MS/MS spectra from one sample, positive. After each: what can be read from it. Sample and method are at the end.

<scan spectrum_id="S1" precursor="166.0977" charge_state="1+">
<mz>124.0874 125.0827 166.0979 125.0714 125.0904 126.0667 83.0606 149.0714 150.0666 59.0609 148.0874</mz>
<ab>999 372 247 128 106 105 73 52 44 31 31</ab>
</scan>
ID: C8H12N3O+; most likely C8H11N3O as [M+H]+. No structure assigned. It comes off at 7.2 min.
Peaks: 166.0979 = C8H12N3O+ (precursor); 150.0666 = C7H8N3O+ (loss of CH4); 149.0714 = C8H9N2O+ (loss of NH3); 126.0667 = C5H8N3O+ (loss of C3H4); 125.0714 = C6H9N2O+ (loss of C2H3N); 124.0874 = C6H10N3+ (loss of C2H2O); 83.0606 = C4H7N2+ (loss of C4H5NO)
Ranked candidates for C8H11N3O [M+H]+: N-(2,5-dimethylpyrimidin-4-yl)acetamide, CC(=O)Nc1nc(C)ncc1C (in silico): 0.09; CC(=O)Nc1cnc(C)nc1C (in silico): 0.04; CC(=O)Nc1nc(C)cnc1C (in silico): 0.04; something else: 0.83

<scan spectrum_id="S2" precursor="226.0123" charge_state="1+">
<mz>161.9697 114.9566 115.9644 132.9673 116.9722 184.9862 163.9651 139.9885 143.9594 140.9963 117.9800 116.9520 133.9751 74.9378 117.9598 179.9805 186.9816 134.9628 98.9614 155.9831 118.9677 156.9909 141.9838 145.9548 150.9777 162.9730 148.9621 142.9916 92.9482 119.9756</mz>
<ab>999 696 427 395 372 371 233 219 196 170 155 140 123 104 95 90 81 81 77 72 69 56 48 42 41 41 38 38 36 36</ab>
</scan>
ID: Likely inorganic or metal-containing ion. It comes off at 7.2 min.

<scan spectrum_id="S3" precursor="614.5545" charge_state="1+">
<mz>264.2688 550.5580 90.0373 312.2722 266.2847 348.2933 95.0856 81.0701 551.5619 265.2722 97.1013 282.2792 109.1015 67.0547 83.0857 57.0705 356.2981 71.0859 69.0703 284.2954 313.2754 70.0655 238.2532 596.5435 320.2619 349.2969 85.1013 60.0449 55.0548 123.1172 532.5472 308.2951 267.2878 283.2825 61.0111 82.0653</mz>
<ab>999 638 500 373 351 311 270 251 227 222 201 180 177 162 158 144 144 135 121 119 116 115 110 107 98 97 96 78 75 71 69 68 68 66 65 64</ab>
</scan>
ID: Best ion formula, uncertain: C37H76NO3S+. It comes off at 7.2 min.
Peaks: 596.5435 = C37H74NO2S+ (loss of H2O); 550.5580 = C36H72NO2+ (loss of CH4OS); 532.5472 = C36H70NO+ (loss of CH6O2S); 356.2981 = C21H42NOS+; 348.2933 = C19H42NO2S+; 320.2619 = C17H38NO2S+; 312.2722 = C19H38NS+; 308.2951 = C20H38NO+; 284.2954 = C18H38NO+; 282.2792 = C18H36NO+; 266.2847 = C18H36N+; 264.2688 = C18H34N+; 238.2532 = C16H32N+; 123.1172 = C9H15+; 109.1015 = C8H13+; 97.1013 = C7H13+; 95.0856 = C7H11+; 90.0373 = C3H8NS+; 85.1013 = C6H13+; 83.0857 = C6H11+; 82.0653 = C5H8N+; 81.0701 = C6H9+; 71.0859 = C5H11+; 70.0655 = C4H8N+; 69.0703 = C5H9+; 67.0547 = C5H7+; 61.0111 = C2H5S+; 60.0449 = C2H6NO+; 57.0705 = C4H9+; 55.0548 = C4H7+

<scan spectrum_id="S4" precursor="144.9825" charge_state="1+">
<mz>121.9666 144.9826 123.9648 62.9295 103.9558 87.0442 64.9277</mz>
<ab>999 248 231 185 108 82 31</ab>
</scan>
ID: Likely inorganic or metal-containing ion. It comes off at 7.2 min.

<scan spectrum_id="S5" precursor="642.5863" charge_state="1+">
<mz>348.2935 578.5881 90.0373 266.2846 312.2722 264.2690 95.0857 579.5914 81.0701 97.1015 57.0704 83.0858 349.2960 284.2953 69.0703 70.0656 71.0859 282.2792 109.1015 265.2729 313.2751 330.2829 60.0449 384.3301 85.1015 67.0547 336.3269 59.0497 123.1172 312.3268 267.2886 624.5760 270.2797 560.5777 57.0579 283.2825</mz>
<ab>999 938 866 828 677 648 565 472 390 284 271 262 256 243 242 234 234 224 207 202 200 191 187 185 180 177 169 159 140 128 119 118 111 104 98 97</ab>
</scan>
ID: C39H80NO3S+; most likely C39H79NO3S as [M+H]+. No structure assigned. It comes off at 7.1 min.
Peaks: 624.5760 = C39H78NO2S+ (loss of H2O); 578.5881 = C38H76NO2+ (loss of CH4OS); 560.5777 = C38H74NO+ (loss of CH6O2S); 384.3301 = C23H46NOS+; 348.2935 = C19H42NO2S+; 336.3269 = C22H42NO+; 330.2829 = C19H40NOS+; 312.3268 = C20H42NO+; 312.2722 = C19H38NS+; 284.2953 = C18H38NO+; 282.2792 = C18H36NO+; 270.2797 = C17H36NO+; 266.2846 = C18H36N+; 264.2690 = C18H34N+; 123.1172 = C9H15+; 109.1015 = C8H13+; 97.1015 = C7H13+; 95.0857 = C7H11+; 90.0373 = C3H8NS+; 85.1015 = C6H13+; 83.0858 = C6H11+; 81.0701 = C6H9+; 71.0859 = C5H11+; 70.0656 = C4H8N+; 69.0703 = C5H9+; 67.0547 = C5H7+; 60.0449 = C2H6NO+; 59.0497 = C3H7O+; 57.0704 = C4H9+

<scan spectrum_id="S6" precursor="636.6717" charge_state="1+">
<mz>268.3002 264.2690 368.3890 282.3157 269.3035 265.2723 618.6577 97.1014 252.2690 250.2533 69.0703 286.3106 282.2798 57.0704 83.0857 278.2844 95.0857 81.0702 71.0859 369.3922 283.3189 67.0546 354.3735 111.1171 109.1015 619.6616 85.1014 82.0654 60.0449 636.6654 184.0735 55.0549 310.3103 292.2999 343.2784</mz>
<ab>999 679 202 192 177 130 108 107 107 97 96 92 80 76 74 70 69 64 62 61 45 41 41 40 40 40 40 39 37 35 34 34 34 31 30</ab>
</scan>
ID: Fragments with one fitting formula: 97.1014 C7H13+, 95.0857 C7H11+, 83.0857 C6H11+, 81.0702 C6H9+, 71.0859 C5H11+, 69.0703 C5H9+, 57.0704 C4H9+. Formula: undetermined. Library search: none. It comes off at 7.2 min.

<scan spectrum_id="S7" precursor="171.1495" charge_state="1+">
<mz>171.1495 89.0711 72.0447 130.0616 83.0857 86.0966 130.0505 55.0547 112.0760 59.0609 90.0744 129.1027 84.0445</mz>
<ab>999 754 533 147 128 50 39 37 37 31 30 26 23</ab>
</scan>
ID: C9H19N2O+; most likely C9H18N2O as [M+H]+. No structure assigned. It comes off at 7.1 min.
Peaks: 171.1495 = C9H19N2O+ (precursor); 112.0760 = C6H10NO+ (loss of C3H9N); 89.0711 = C3H9N2O+ (loss of C6H10); 86.0966 = C5H12N+ (loss of C4H7NO); 83.0857 = C6H11+ (loss of C3H8N2O); 72.0447 = C3H6NO+ (loss of C6H13N); 59.0609 = C2H7N2+ (loss of C7H12O); 55.0547 = C4H7+ (loss of C5H12N2O)
Ranked candidates for C9H18N2O [M+H]+: 3-Cyclohexyl-1,1-dimethylurea, CN(C)C(=O)NC1CCCCC1: 0.27; something else: 0.73

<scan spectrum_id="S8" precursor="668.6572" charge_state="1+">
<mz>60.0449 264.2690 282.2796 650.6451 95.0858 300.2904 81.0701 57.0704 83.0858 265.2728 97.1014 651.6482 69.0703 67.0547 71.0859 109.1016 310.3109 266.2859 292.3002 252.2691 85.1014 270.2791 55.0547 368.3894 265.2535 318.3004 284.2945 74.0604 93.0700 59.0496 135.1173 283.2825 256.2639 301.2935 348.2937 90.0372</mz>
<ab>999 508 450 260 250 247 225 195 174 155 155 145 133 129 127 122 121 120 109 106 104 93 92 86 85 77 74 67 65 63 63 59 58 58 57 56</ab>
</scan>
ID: Likely the lipid Cer 42:0;O3 (C42H85NO4, [M+H]+). It comes off at 7.1 min.
Peaks: 650.6451 = C42H84NO3+ (loss of H2O); 368.3894 = C24H50NO+; 318.3004 = C18H40NO3+; 310.3109 = C20H40NO+; 300.2904 = C18H38NO2+; 292.3002 = C20H38N+; 284.2945 = C18H38NO+; 282.2796 = C18H36NO+; 270.2791 = C17H36NO+; 265.2535 = C18H33O+; 264.2690 = C18H34N+; 256.2639 = C16H34NO+; 252.2691 = C17H34N+; 135.1173 = C10H15+; 109.1016 = C8H13+; 97.1014 = C7H13+; 95.0858 = C7H11+; 93.0700 = C7H9+; 85.1014 = C6H13+; 83.0858 = C6H11+; 81.0701 = C6H9+; 74.0604 = C3H8NO+; 71.0859 = C5H11+; 69.0703 = C5H9+; 67.0547 = C5H7+; 60.0449 = C2H6NO+; 59.0496 = C3H7O+; 57.0704 = C4H9+; 55.0547 = C4H7+

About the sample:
Species: Mus musculus
Acquired on: Q-Exactive
Sample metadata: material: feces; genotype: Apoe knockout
Data set: ApoEKO IHC mousegut
Accession: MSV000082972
